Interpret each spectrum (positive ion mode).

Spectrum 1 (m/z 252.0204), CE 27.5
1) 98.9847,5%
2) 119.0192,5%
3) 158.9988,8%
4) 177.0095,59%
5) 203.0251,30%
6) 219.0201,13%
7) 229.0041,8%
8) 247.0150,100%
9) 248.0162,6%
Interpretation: Likely metal adduct ion. Estimated probability 0.52.

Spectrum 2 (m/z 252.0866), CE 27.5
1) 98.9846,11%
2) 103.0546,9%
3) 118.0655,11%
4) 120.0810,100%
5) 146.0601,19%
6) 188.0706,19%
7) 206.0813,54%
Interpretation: Losses from the precursor: CH2O2 to 206.0813, CH2O2 + H2O to 188.0706. Fragments: 206.0813 C11H12NO3+, 188.0706 C11H10NO2+, 146.0601 C9H8NO+, 120.0810 C8H10N+. Likely n-carboxyacetyl-d-phenylalanine, O=C(O)CC(=O)NC(Cc1ccccc1)C(=O)O (C12H13NO5, [M+H]+). Class: Carboxylic acids and derivatives. Estimated probability 0.75.
Structure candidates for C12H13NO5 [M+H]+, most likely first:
  n-carboxyacetyl-d-phenylalanine, O=C(O)CC(=O)NC(Cc1ccccc1)C(=O)O 75%
  none of these 25%

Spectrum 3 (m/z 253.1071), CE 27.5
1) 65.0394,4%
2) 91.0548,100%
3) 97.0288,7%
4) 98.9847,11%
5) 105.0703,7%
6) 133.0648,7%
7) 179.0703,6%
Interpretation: Losses from the precursor: C6H10O5 to 91.0548. Fragments: 97.0288 C5H5O2+, 91.0548 C7H7+. C13H17O5+; most likely C13H16O5 as [M+H]+. No structure assigned. Estimated probability 0.83.

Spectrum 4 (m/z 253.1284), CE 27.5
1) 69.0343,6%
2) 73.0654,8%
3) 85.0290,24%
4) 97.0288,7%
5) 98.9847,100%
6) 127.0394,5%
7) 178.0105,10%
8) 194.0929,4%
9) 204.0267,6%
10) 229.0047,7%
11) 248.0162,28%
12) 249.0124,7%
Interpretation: Fragments with one fitting formula: 73.0654 C4H9O+. No confident formula. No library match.

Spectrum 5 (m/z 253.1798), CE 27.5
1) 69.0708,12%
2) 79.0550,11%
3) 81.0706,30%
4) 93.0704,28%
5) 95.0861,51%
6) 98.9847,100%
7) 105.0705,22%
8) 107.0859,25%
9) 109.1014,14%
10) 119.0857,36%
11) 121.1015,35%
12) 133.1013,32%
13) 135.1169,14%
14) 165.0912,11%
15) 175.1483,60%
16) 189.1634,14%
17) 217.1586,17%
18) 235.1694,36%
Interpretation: Losses from the precursor: H2O to 235.1694, 2 H2O to 217.1586, CH2O2 + H2O to 189.1634. Peaks explained: 235.1694 C15H23O2+, 175.1483 C13H19+, 119.0857 C9H11+, 95.0861 C7H11+. The ion is C15H25O3+. Estimated probability 1.00.

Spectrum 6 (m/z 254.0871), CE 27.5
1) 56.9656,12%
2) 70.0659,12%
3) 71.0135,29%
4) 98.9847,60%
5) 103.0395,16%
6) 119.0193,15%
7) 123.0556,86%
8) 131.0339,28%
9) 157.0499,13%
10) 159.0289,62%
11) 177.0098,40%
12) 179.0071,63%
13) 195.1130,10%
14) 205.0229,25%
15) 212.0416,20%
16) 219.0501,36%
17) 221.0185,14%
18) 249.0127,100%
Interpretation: Losses from the precursor: H2O + NH3 to 219.0501, C3H6 to 212.0416. Fragment formulas: 219.0501 C8H11O7+, 159.0289 C6H7O5+, 131.0339 C5H7O4+, 71.0135 C3H3O2+. Best ion formula, uncertain: C8H16NO8+. Some main peaks are unassigned, so the spectrum may be mixed.

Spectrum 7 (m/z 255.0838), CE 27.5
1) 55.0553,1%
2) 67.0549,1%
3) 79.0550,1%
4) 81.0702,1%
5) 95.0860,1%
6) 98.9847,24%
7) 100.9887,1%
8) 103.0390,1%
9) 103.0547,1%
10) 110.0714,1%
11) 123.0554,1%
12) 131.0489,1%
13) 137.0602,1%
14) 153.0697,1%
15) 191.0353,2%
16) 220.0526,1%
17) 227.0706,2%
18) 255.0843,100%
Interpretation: Fragments with one fitting formula: 131.0489 C9H7O+, 103.0547 C8H7+, 95.0860 C7H11+. Formula candidates: C10H16NaO6+, score 0.13. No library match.

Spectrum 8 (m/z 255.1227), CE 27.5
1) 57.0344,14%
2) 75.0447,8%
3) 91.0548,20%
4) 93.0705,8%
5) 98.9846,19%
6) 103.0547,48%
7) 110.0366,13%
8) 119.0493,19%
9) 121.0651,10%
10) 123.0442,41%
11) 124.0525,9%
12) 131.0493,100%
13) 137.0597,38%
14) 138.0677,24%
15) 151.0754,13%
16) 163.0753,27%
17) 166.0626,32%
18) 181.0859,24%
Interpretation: Fragments: 131.0493 C9H7O+, 123.0442 C7H7O2+, 103.0547 C8H7+. C13H19O5+; most likely C13H18O5 as [M+H]+. No structure assigned. Estimated probability 0.88.

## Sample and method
Source given for the study: Schisandra chinensis
Instrument: Q Exactive
Project: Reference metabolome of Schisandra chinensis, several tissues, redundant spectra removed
